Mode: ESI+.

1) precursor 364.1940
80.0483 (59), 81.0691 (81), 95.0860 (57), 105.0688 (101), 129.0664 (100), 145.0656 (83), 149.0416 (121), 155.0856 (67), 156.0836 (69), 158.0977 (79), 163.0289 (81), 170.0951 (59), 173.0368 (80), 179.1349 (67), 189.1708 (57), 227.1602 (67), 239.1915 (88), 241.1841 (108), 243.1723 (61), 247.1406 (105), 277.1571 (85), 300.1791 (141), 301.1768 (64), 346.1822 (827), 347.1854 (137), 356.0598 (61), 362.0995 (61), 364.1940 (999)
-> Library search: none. Formula: undetermined. Neutral losses: H2O to 346.1822. Low-mass fragments fit 170.0951 C12H12N+, 155.0856 C12H11+, 105.0688 C8H9+, 95.0860 C7H11+, 81.0691 C6H9+, 80.0483 C5H6N+. Elutes at 273 s.

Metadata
Organism: Homo sapiens
MS platform: maXis
Study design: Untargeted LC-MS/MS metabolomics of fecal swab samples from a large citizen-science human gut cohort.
Clinical group: healthy
Extract: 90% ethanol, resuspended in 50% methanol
Material: feces
Dataset: AmericanGut3K dataset
